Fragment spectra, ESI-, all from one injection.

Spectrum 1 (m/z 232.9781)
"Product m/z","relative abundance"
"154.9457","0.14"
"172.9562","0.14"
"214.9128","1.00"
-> Likely inorganic or metal-containing ion. Confidence 0.80. The spectrum may be mixed. Observed at 2.9 min. Energy setting: 30.

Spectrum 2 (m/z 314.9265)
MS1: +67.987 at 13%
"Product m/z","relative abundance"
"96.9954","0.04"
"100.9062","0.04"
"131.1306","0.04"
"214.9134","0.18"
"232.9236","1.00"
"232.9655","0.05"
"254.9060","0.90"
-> Likely inorganic or metal-containing ion. Confidence 0.80. Observed at 2.9 min. Energy setting: 30.

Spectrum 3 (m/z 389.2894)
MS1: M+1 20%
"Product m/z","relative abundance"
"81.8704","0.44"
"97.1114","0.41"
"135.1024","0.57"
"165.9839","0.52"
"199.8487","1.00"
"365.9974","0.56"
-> Ion formula probably C21H41O6-. This scan alone may not settle the call. Much of the strong signal is not assigned to this ion. Observed at 2.9 min. Energy setting: 30.

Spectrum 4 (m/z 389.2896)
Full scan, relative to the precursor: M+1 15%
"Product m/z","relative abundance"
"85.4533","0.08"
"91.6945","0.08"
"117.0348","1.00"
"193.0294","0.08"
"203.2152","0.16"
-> Ion formula probably C21H41O6-. This scan alone may not settle the call. Observed at 3.0 min. Energy setting: 30.

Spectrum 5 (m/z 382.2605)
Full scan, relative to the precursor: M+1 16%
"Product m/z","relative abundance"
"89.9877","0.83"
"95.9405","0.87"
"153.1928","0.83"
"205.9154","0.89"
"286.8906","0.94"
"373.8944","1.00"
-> Ion formula probably C21H36NO5-. This scan alone may not settle the call. Much of the strong signal is not assigned to this ion. Observed at 3.0 min. Energy setting: 30.

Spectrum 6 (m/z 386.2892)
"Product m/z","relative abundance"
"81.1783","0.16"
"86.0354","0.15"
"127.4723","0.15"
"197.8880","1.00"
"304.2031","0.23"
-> Likely formula C17H37N7O3 ([M-H]-, ion C17H36N7O3-). Much of the strong signal is not assigned to this ion. Observed at 3.0 min. Energy setting: 30.

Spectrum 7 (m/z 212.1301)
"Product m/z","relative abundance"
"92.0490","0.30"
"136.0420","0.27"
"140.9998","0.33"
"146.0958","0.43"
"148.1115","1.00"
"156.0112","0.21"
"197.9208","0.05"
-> Losses from the precursor: CH2O2 + H2O to 148.1115. No confident formula. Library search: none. The spectrum may be mixed. Observed at 3.1 min. Energy setting: 30.

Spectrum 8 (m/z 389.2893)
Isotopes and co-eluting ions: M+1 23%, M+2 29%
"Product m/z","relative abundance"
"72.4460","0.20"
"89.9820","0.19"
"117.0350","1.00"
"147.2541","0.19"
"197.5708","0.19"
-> Ion formula probably C21H41O6-. This scan alone may not settle the call. Observed at 3.1 min. Energy setting: 30.

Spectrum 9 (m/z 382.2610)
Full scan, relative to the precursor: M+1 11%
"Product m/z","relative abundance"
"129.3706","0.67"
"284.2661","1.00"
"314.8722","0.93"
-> Ion formula probably C21H36NO5-. This scan alone may not settle the call. Much of the strong signal is not assigned to this ion. Observed at 3.1 min. Energy setting: 30.

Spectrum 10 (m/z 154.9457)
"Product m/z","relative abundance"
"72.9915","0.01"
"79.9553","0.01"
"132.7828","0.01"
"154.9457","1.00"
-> Ion formula probably C7HCl2-. May be an in-source fragment. Observed at 3.1 min. Energy setting: 30.

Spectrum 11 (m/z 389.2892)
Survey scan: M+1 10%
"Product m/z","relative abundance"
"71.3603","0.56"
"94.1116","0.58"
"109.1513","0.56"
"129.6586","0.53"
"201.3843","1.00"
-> Ion formula probably C21H41O6-. This scan alone may not settle the call. Much of the strong signal is not assigned to this ion. Observed at 3.1 min. Energy setting: 30.

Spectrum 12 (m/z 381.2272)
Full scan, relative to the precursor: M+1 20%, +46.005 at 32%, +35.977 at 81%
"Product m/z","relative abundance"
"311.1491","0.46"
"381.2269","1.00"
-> Ion formula probably C21H33O6-. This ion alone may not settle the call. Confidence 0.58. Observed at 3.1 min. Energy setting: 30.

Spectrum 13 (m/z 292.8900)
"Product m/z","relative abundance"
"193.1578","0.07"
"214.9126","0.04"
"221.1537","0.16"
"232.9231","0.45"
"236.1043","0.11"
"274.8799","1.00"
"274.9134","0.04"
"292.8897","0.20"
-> Likely inorganic or metal-containing ion. Confidence 0.80. The spectrum may be mixed. Observed at 3.2 min. Energy setting: 30.

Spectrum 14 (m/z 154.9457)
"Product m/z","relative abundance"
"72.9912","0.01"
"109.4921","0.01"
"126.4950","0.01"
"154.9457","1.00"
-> Likely inorganic or metal-containing ion. This scan alone may not settle the call. Confidence 0.78. Observed at 3.2 min. Energy setting: 30.

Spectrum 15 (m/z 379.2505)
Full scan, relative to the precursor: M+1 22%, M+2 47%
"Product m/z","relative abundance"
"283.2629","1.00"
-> Ion formula probably C22H35O5-. This scan alone may not settle the call. Observed at 3.2 min. Energy setting: 30.

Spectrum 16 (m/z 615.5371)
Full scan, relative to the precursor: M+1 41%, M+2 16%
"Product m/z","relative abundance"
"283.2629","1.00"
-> Ion formula probably C40H71O4-. This scan alone may not settle the call. Confidence 0.80. Observed at 3.2 min. Energy setting: 30.

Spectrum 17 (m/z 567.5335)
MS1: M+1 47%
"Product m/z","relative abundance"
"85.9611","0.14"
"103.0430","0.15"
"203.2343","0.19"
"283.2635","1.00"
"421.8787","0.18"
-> Composition C36H71O4-; not identified further. This scan alone may not settle the call. Confidence 0.96. Observed at 3.2 min. Energy setting: 30.

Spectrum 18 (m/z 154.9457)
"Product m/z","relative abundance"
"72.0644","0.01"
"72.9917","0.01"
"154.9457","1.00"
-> Likely inorganic or metal-containing ion. This scan alone may not settle the call. Confidence 0.78. Observed at 3.2 min. Energy setting: 30.

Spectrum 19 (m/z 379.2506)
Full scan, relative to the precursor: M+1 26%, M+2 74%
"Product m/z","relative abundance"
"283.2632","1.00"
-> Ion formula probably C22H35O5-. Observed at 3.2 min. Energy setting: 30.

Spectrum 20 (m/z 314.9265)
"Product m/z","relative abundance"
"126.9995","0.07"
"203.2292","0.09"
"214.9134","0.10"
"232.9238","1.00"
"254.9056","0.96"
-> Likely inorganic or metal-containing ion. Confidence 0.80. Observed at 3.3 min. Energy setting: 30.

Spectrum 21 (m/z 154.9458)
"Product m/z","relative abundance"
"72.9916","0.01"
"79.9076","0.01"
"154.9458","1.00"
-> Likely inorganic or metal-containing ion. This scan alone may not settle the call. Confidence 0.78. Observed at 3.3 min. Energy setting: 30.

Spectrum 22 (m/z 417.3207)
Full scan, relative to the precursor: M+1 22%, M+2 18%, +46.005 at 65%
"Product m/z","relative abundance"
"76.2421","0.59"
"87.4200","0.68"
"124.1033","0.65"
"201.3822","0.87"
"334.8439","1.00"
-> Composition C23H45O6-; not identified further. This scan alone may not settle the call. Much of the strong signal is not assigned to this ion. Observed at 3.3 min. Energy setting: 30.

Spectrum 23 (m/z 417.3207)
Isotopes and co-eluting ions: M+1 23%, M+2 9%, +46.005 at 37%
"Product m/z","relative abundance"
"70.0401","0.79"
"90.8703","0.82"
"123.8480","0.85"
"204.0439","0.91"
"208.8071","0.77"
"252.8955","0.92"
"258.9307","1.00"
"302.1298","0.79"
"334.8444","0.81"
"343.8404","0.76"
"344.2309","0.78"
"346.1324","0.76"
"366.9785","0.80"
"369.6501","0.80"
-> Composition C23H45O6-; not identified further. This scan alone may not settle the call. Much of the strong signal is not assigned to this ion. Observed at 3.3 min. Energy setting: 30.

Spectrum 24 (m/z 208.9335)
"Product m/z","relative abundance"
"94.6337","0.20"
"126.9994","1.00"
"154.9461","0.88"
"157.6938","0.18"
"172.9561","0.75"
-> Ion formula probably C7H4Cl3O-. This scan alone may not settle the call. Observed at 3.4 min. Energy setting: 30.

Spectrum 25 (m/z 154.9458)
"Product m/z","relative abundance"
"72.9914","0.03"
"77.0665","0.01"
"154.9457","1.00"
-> Likely inorganic or metal-containing ion. This scan alone may not settle the call. Confidence 0.78. Observed at 3.4 min. Energy setting: 30.

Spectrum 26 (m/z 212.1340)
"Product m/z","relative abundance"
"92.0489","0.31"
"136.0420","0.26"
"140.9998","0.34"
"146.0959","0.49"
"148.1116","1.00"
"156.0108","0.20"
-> No confident formula. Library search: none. The spectrum may be mixed. Observed at 3.4 min. Energy setting: 30.

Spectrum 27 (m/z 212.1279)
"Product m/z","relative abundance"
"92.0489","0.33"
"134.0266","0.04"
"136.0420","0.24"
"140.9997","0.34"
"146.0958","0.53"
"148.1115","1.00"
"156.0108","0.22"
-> No confident formula. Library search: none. The spectrum may be mixed. Observed at 3.4 min. Energy setting: 30.

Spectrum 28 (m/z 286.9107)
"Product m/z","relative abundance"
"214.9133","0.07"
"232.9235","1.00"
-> Likely inorganic or metal-containing ion. This scan alone may not settle the call. Confidence 0.77. Observed at 3.4 min. Energy setting: 30.

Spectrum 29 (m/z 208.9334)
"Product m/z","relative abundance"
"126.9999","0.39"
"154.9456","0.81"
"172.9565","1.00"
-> Ion formula probably C7H4Cl3O-. This scan alone may not settle the call. Observed at 3.5 min. Energy setting: 30.

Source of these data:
Sample origin: Homo sapiens
MS platform: Thermo Q Exactive Plus Orbitrap
Preparation in this study: 20 uL jejunum supernatant, biphasic liquid-liquid extraction; HILIC and CSH LC-MS/MS in positive and negative modes on Q Exactive Plus; MS-DIAL processing.
Run details: material: jejunum lumen supernatant; time: time point 1; method: CSH, negative mode; factor: Time point 1
Project: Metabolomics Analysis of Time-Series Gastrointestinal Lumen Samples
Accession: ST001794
